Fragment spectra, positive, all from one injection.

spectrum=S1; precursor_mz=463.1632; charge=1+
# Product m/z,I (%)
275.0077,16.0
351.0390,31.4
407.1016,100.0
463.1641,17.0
Losses from the precursor: C4H8 to 407.1016. Formula candidates: C20H33O8P2+ 0.45. It comes off at 263 s.

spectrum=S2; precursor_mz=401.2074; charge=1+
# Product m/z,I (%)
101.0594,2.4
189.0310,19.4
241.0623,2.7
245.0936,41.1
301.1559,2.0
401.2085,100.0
Formula candidates: C20H34O6P+ 0.58; C25H30NaO3+ 0.08. If C20H34O6P+: peaks explained: 301.1559 C15H26O4P+, 245.0936 C11H18O4P+, 241.0623 C11H14O4P+, 189.0310 C7H10O4P+, 101.0594 C5H9O2+. It comes off at 270 s.

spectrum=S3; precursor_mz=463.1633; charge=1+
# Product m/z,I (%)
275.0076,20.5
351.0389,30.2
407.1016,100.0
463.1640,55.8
Losses from the precursor: C4H8 to 407.1016. Formula candidates: C20H33O8P2+ 0.45. It comes off at 272 s.

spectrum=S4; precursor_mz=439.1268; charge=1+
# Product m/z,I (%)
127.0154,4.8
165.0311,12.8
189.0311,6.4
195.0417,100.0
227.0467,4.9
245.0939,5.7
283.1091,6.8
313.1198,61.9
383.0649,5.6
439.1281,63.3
Formula candidates: C17H29O9P2+ 0.50; C22H25NaO6P+ 0.28. The first would be C17H28O9P2 as [M+H]+. If C17H29O9P2+: fragment formulas: 383.0649 C13H21O9P2+, 313.1198 C15H22O5P+, 283.1091 C14H20O4P+, 245.0939 C11H18O4P+, 227.0467 C10H12O4P+, 195.0417 C6H12O5P+, 189.0311 C7H10O4P+, 165.0311 C5H10O4P+, 127.0154 C2H8O4P+. It comes off at 272 s.

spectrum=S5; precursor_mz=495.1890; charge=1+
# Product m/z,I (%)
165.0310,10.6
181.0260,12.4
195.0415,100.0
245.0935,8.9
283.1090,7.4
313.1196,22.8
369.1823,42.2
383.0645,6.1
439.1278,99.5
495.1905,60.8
Losses from the precursor: C4H8 to 439.1278. Formula candidates: C21H37O9P2+ 0.86. The first would be C21H36O9P2 as [M+H]+. If C21H37O9P2+: main product ions: 439.1278 C17H29O9P2+, 383.0645 C13H21O9P2+, 369.1823 C19H30O5P+, 313.1196 C15H22O5P+, 283.1090 C14H20O4P+, 245.0935 C11H18O4P+, 195.0415 C6H12O5P+, 181.0260 C5H10O5P+, 165.0310 C5H10O4P+. It comes off at 273 s.

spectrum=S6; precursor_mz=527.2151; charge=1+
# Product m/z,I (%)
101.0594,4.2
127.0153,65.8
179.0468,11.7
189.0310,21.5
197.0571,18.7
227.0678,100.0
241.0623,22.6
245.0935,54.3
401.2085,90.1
C22H41O10P2+; most likely C22H40O10P2 as [M+H]+. No structure assigned. It comes off at 274 s.
Ranked candidates for C22H40O10P2 [M+H]+: COP(=O)(OC)OCC(CO)(CO)COP(=O)(OC)Oc1ccc(C(C)(C)C)cc1C(C)(C)C (in silico): 0.14; none of these: 0.86
Peak formulas, by exact mass: 401.2085: C20H34O6P+; 245.0935: C11H18O4P+; 241.0623: C11H14O4P+; 227.0678: C7H16O6P+; 197.0571: C6H14O5P+; 189.0310: C7H10O4P+; 179.0468: C6H12O4P+; 127.0153: C2H8O4P+; 101.0594: C5H9O2+

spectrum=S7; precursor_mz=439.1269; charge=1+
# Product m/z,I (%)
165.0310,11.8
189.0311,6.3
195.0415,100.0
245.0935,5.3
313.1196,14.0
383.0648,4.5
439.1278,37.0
Formula candidates: C17H29O9P2+ 0.59. The first would be C17H28O9P2 as [M+H]+. If C17H29O9P2+: fragments: 383.0648 C13H21O9P2+, 313.1196 C15H22O5P+, 245.0935 C11H18O4P+, 195.0415 C6H12O5P+, 189.0311 C7H10O4P+, 165.0310 C5H10O4P+. It comes off at 281 s.

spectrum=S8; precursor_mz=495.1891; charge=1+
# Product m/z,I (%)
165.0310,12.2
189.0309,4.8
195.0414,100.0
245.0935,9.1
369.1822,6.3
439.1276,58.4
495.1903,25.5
Losses from the precursor: C4H8 to 439.1276. Formula candidates: C21H37O9P2+ 0.86. The first would be C21H36O9P2 as [M+H]+. If C21H37O9P2+: fragments: 439.1276 C17H29O9P2+, 369.1822 C19H30O5P+, 245.0935 C11H18O4P+, 195.0414 C6H12O5P+, 189.0309 C7H10O4P+, 165.0310 C5H10O4P+. It comes off at 282 s.

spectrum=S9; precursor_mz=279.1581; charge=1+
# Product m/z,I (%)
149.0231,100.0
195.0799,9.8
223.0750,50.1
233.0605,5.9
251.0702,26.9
C16H23O4+; most likely C16H22O4 as [M+H]+. No structure assigned. Likely class: Benzene and substituted derivatives. It comes off at 286 s.
Ranked candidates for C16H22O4 [M+H]+: Dibutyl phthalate, CCCCOC(=O)c1ccccc1C(=O)OCCCC: 0.13; Diisobutyl phthalate, CC(C)COC(=O)c1ccccc1C(=O)OCC(C)C: 0.05; MEHP, CCCCC(CC)COC(=O)c1ccccc1C(=O)O: 0.05; Octyl hydrogen phthalate, CCCCCCCCOC(=O)c1ccccc1C(=O)O: 0.04; none of these: 0.73
Peak formulas, by exact mass: 195.0799: C14H11O+; 149.0231: C8H5O3+

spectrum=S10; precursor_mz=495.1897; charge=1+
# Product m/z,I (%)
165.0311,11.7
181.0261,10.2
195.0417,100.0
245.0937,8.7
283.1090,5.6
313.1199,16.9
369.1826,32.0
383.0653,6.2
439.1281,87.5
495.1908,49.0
Losses from the precursor: C4H8 to 439.1281. Formula candidates: C21H37O9P2+ 0.80. The first would be C21H36O9P2 as [M+H]+. If C21H37O9P2+: main product ions: 439.1281 C17H29O9P2+, 383.0653 C13H21O9P2+, 369.1826 C19H30O5P+, 313.1199 C15H22O5P+, 283.1090 C14H20O4P+, 245.0937 C11H18O4P+, 195.0417 C6H12O5P+, 181.0261 C5H10O5P+, 165.0311 C5H10O4P+. It comes off at 293 s.

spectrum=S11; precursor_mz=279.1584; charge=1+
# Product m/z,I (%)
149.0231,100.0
Tentatively Dibutyl phthalate, CCCCOC(=O)c1ccccc1C(=O)OCCCC or a related isomer (C16H22O4, [M+H]+). Likely class: Benzene and substituted derivatives. It comes off at 294 s.
Ranked candidates for C16H22O4 [M+H]+: Dibutyl phthalate, CCCCOC(=O)c1ccccc1C(=O)OCCCC: 0.52; Diisobutyl phthalate, CC(C)COC(=O)c1ccccc1C(=O)OCC(C)C: 0.07; MEHP, CCCCC(CC)COC(=O)c1ccccc1C(=O)O: 0.05; none of these: 0.36
Peak formulas, by exact mass: 149.0231: C8H5O3+

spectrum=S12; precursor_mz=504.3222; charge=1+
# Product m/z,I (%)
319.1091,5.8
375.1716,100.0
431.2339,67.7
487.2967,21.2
Tentative composition C29H47NO4P+. It comes off at 303 s.
Ranked candidates for C29H43O4P [M+NH4]+: CC(C)(C)c1cc2c(c(C(C)(C)C)c1)OP(=O)(O)Oc1c(cc(C(C)(C)C)cc1C(C)(C)C)C2: 0.47; none of these: 0.53
Peak formulas, by exact mass: 487.2967: C29H44O4P+; 431.2339: C25H36O4P+; 375.1716: C21H28O4P+; 319.1091: C17H20O4P+

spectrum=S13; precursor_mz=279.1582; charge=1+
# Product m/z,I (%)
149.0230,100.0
C16H23O4+; most likely C16H22O4 as [M+H]+. No structure assigned. Likely class: Benzene and substituted derivatives. It comes off at 304 s.
Ranked candidates for C16H22O4 [M+H]+: Diisobutyl phthalate, CC(C)COC(=O)c1ccccc1C(=O)OCC(C)C: 0.30; Dibutyl phthalate, CCCCOC(=O)c1ccccc1C(=O)OCCCC: 0.08; Octyl hydrogen phthalate, CCCCCCCCOC(=O)c1ccccc1C(=O)O: 0.06; none of these: 0.56
Peak formulas, by exact mass: 149.0230: C8H5O3+

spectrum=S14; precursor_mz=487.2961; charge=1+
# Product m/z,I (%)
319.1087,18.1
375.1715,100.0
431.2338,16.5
Tentatively CC(C)(C)c1cc2c(c(C(C)(C)C)c1)OP(=O)(O)Oc1c(cc(C(C)(C)C)cc1C(C)(C)C)C2 (C29H43O4P, [M+H]+). Likely class: Organic phosphoric acids and derivatives. It comes off at 306 s.
Ranked candidates for C29H43O4P [M+H]+: CC(C)(C)c1cc2c(c(C(C)(C)C)c1)OP(=O)(O)Oc1c(cc(C(C)(C)C)cc1C(C)(C)C)C2: 0.54; CC(C)(C)c1ccc2c(C(C)(C)C)c1Cc1c(C(C)(C)C)ccc(c1C(C)(C)C)OP(=O)(O)O2: 0.04; COP1(=O)Oc2c(cc(C(C)(C)C)cc2C(C)(C)C)-c2cc(C(C)(C)C)cc(C(C)(C)C)c2O1: 0.04; CC(C)(C)c1cc2c(c(C(C)(C)C)c1)Cc1c(cc(C(C)(C)C)cc1C(C)(C)C)OP(=O)(O)O2: 0.04; none of these: 0.34
Peak formulas, by exact mass: 431.2338: C25H36O4P+; 375.1715: C21H28O4P+; 319.1087: C17H20O4P+

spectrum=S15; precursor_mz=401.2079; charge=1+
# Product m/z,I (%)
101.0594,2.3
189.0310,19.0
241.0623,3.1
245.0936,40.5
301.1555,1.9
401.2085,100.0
Fragments with one fitting formula: 101.0594 C5H9O2+. Formula candidates: C20H34O6P+ 0.34. It comes off at 308 s.

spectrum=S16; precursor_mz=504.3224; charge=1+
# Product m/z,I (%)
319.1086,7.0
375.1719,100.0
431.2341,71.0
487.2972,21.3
Tentative composition C29H47NO4P+. It comes off at 312 s.
Ranked candidates for C29H43O4P [M+NH4]+: CC(C)(C)c1cc2c(c(C(C)(C)C)c1)OP(=O)(O)Oc1c(cc(C(C)(C)C)cc1C(C)(C)C)C2: 0.47; none of these: 0.53
Peak formulas, by exact mass: 487.2972: C29H44O4P+; 431.2341: C25H36O4P+; 375.1719: C21H28O4P+; 319.1086: C17H20O4P+

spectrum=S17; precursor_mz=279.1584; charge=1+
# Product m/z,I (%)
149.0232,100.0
Tentatively Dibutyl phthalate, CCCCOC(=O)c1ccccc1C(=O)OCCCC or a related isomer (C16H22O4, [M+H]+). Likely class: Benzene and substituted derivatives. It comes off at 314 s.
Ranked candidates for C16H22O4 [M+H]+: Dibutyl phthalate, CCCCOC(=O)c1ccccc1C(=O)OCCCC: 0.52; Diisobutyl phthalate, CC(C)COC(=O)c1ccccc1C(=O)OCC(C)C: 0.07; MEHP, CCCCC(CC)COC(=O)c1ccccc1C(=O)O: 0.05; none of these: 0.36
Peak formulas, by exact mass: 149.0232: C8H5O3+

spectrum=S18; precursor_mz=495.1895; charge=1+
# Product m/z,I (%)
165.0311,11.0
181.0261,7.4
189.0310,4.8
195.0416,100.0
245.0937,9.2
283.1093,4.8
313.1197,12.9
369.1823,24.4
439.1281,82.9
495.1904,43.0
Losses from the precursor: C4H8 to 439.1281. Formula candidates: C21H37O9P2+ 0.86. The first would be C21H36O9P2 as [M+H]+. If C21H37O9P2+: main product ions: 439.1281 C17H29O9P2+, 369.1823 C19H30O5P+, 313.1197 C15H22O5P+, 283.1093 C14H20O4P+, 245.0937 C11H18O4P+, 195.0416 C6H12O5P+, 189.0310 C7H10O4P+, 181.0261 C5H10O5P+, 165.0311 C5H10O4P+. It comes off at 314 s.

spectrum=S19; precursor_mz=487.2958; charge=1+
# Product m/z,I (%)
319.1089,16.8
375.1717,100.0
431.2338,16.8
Tentatively CC(C)(C)c1cc2c(c(C(C)(C)C)c1)OP(=O)(O)Oc1c(cc(C(C)(C)C)cc1C(C)(C)C)C2 (C29H43O4P, [M+H]+). Likely class: Organic phosphoric acids and derivatives. It comes off at 315 s.
Ranked candidates for C29H43O4P [M+H]+: CC(C)(C)c1cc2c(c(C(C)(C)C)c1)OP(=O)(O)Oc1c(cc(C(C)(C)C)cc1C(C)(C)C)C2: 0.54; CC(C)(C)c1ccc2c(C(C)(C)C)c1Cc1c(C(C)(C)C)ccc(c1C(C)(C)C)OP(=O)(O)O2: 0.04; COP1(=O)Oc2c(cc(C(C)(C)C)cc2C(C)(C)C)-c2cc(C(C)(C)C)cc(C(C)(C)C)c2O1: 0.04; CC(C)(C)c1cc2c(c(C(C)(C)C)c1)Cc1c(cc(C(C)(C)C)cc1C(C)(C)C)OP(=O)(O)O2: 0.04; none of these: 0.34
Peak formulas, by exact mass: 431.2338: C25H36O4P+; 375.1717: C21H28O4P+; 319.1089: C17H20O4P+

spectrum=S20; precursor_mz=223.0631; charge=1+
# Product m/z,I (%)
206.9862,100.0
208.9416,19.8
Likely siloxane background ion. A better scan would help confirm this. It comes off at 317 s.

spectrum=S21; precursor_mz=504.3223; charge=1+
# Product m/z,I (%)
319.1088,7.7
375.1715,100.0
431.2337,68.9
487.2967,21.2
Tentative composition C29H47NO4P+. It comes off at 321 s.
Ranked candidates for C29H43O4P [M+NH4]+: CC(C)(C)c1cc2c(c(C(C)(C)C)c1)OP(=O)(O)Oc1c(cc(C(C)(C)C)cc1C(C)(C)C)C2: 0.47; none of these: 0.53
Peak formulas, by exact mass: 487.2967: C29H44O4P+; 431.2337: C25H36O4P+; 375.1715: C21H28O4P+; 319.1088: C17H20O4P+

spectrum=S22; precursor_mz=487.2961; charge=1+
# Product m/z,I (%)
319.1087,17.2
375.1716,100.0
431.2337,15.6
Tentatively CC(C)(C)c1cc2c(c(C(C)(C)C)c1)OP(=O)(O)Oc1c(cc(C(C)(C)C)cc1C(C)(C)C)C2 (C29H43O4P, [M+H]+). Likely class: Organic phosphoric acids and derivatives. It comes off at 324 s.
Ranked candidates for C29H43O4P [M+H]+: CC(C)(C)c1cc2c(c(C(C)(C)C)c1)OP(=O)(O)Oc1c(cc(C(C)(C)C)cc1C(C)(C)C)C2: 0.54; CC(C)(C)c1ccc2c(C(C)(C)C)c1Cc1c(C(C)(C)C)ccc(c1C(C)(C)C)OP(=O)(O)O2: 0.04; COP1(=O)Oc2c(cc(C(C)(C)C)cc2C(C)(C)C)-c2cc(C(C)(C)C)cc(C(C)(C)C)c2O1: 0.04; CC(C)(C)c1cc2c(c(C(C)(C)C)c1)Cc1c(cc(C(C)(C)C)cc1C(C)(C)C)OP(=O)(O)O2: 0.04; none of these: 0.34
Peak formulas, by exact mass: 431.2337: C25H36O4P+; 375.1716: C21H28O4P+; 319.1087: C17H20O4P+

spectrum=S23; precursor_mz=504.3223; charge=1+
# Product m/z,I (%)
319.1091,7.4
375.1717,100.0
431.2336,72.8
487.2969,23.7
Tentative composition C29H47NO4P+. It comes off at 330 s.
Ranked candidates for C29H43O4P [M+NH4]+: CC(C)(C)c1cc2c(c(C(C)(C)C)c1)OP(=O)(O)Oc1c(cc(C(C)(C)C)cc1C(C)(C)C)C2: 0.47; none of these: 0.53
Peak formulas, by exact mass: 487.2969: C29H44O4P+; 431.2336: C25H36O4P+; 375.1717: C21H28O4P+; 319.1091: C17H20O4P+

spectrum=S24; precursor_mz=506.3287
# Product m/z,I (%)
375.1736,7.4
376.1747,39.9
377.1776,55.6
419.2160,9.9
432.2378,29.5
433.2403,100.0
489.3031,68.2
Tentative composition C29H47NO4P+. What was isolated is the M+2 isotope of that ion. It comes off at 335 s.

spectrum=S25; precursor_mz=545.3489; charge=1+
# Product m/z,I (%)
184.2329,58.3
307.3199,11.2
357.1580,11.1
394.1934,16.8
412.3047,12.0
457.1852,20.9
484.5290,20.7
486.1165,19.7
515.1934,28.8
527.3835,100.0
Tentative composition C31H50N2O4P+. Another ion of the same compound would help confirm this. Much of the strong signal is not assigned to this ion. It comes off at 337 s.

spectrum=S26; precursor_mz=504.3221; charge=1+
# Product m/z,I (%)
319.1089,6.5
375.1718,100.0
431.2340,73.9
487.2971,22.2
Tentative composition C29H47NO4P+. It comes off at 339 s.
Ranked candidates for C29H43O4P [M+NH4]+: CC(C)(C)c1cc2c(c(C(C)(C)C)c1)OP(=O)(O)Oc1c(cc(C(C)(C)C)cc1C(C)(C)C)C2: 0.47; none of these: 0.53
Peak formulas, by exact mass: 487.2971: C29H44O4P+; 431.2340: C25H36O4P+; 375.1718: C21H28O4P+; 319.1089: C17H20O4P+

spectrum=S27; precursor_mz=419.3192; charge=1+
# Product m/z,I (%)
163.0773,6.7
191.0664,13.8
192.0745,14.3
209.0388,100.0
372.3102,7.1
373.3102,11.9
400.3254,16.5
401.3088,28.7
Losses from the precursor: H2O to 401.3088. Formula candidates: C23H47O4S+ 0.14. It comes off at 341 s.

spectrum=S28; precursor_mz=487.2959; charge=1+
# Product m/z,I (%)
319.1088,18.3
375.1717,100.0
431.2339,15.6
Tentatively CC(C)(C)c1cc2c(c(C(C)(C)C)c1)OP(=O)(O)Oc1c(cc(C(C)(C)C)cc1C(C)(C)C)C2 (C29H43O4P, [M+H]+). Likely class: Organic phosphoric acids and derivatives. It comes off at 342 s.
Ranked candidates for C29H43O4P [M+H]+: CC(C)(C)c1cc2c(c(C(C)(C)C)c1)OP(=O)(O)Oc1c(cc(C(C)(C)C)cc1C(C)(C)C)C2: 0.54; CC(C)(C)c1ccc2c(C(C)(C)C)c1Cc1c(C(C)(C)C)ccc(c1C(C)(C)C)OP(=O)(O)O2: 0.04; COP1(=O)Oc2c(cc(C(C)(C)C)cc2C(C)(C)C)-c2cc(C(C)(C)C)cc(C(C)(C)C)c2O1: 0.04; CC(C)(C)c1cc2c(c(C(C)(C)C)c1)Cc1c(cc(C(C)(C)C)cc1C(C)(C)C)OP(=O)(O)O2: 0.04; none of these: 0.34
Peak formulas, by exact mass: 431.2339: C25H36O4P+; 375.1717: C21H28O4P+; 319.1088: C17H20O4P+

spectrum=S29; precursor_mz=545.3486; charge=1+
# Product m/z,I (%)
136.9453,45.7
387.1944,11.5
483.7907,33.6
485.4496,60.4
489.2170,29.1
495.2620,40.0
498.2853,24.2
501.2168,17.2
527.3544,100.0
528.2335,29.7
Tentative composition C31H50N2O4P+. Another ion of the same compound would help confirm this. Much of the strong signal is not assigned to this ion. It comes off at 345 s.

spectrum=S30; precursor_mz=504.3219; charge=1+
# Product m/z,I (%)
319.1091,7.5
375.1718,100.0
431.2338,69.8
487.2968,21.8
Tentative composition C29H47NO4P+. It comes off at 351 s.
Ranked candidates for C29H43O4P [M+NH4]+: CC(C)(C)c1cc2c(c(C(C)(C)C)c1)OP(=O)(O)Oc1c(cc(C(C)(C)C)cc1C(C)(C)C)C2: 0.47; none of these: 0.53
Peak formulas, by exact mass: 487.2968: C29H44O4P+; 431.2338: C25H36O4P+; 375.1718: C21H28O4P+; 319.1091: C17H20O4P+

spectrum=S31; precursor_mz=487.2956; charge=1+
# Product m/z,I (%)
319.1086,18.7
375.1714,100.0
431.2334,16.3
Tentatively CC(C)(C)c1cc2c(c(C(C)(C)C)c1)OP(=O)(O)Oc1c(cc(C(C)(C)C)cc1C(C)(C)C)C2 (C29H43O4P, [M+H]+). Likely class: Organic phosphoric acids and derivatives. It comes off at 352 s.
Ranked candidates for C29H43O4P [M+H]+: CC(C)(C)c1cc2c(c(C(C)(C)C)c1)OP(=O)(O)Oc1c(cc(C(C)(C)C)cc1C(C)(C)C)C2: 0.53; CC(C)(C)c1ccc2c(C(C)(C)C)c1Cc1c(C(C)(C)C)ccc(c1C(C)(C)C)OP(=O)(O)O2: 0.04; COP1(=O)Oc2c(cc(C(C)(C)C)cc2C(C)(C)C)-c2cc(C(C)(C)C)cc(C(C)(C)C)c2O1: 0.04; CC(C)(C)c1cc2c(c(C(C)(C)C)c1)Cc1c(cc(C(C)(C)C)cc1C(C)(C)C)OP(=O)(O)O2: 0.04; none of these: 0.35
Peak formulas, by exact mass: 431.2334: C25H36O4P+; 375.1714: C21H28O4P+; 319.1086: C17H20O4P+

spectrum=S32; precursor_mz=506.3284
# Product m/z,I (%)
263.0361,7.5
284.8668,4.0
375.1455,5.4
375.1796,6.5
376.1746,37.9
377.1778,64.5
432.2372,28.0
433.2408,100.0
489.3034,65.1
Tentative composition C29H47NO4P+. What was isolated is the M+2 isotope of that ion. It comes off at 357 s.

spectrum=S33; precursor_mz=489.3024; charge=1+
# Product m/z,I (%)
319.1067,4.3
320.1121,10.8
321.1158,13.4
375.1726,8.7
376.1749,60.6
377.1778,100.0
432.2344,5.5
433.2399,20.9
Tentative composition C29H44O4P+. What was isolated is the M+2 isotope of that ion. It comes off at 359 s.

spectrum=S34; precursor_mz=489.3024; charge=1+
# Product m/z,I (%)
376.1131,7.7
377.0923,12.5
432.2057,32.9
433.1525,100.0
Tentative composition C29H44O4P+. What was isolated is the M+2 isotope of that ion. It comes off at 359 s.

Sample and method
Organism: Homo sapiens
MS platform: LTQ Velos ETD
Preparation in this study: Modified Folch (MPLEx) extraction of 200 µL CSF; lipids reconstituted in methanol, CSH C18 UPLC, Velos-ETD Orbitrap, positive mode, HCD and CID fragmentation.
Material: cerebrospinal fluid
Method: lipidomics LC-MS/MS positive mode
Clinical group: undiagnosed disease patient or family member
Title: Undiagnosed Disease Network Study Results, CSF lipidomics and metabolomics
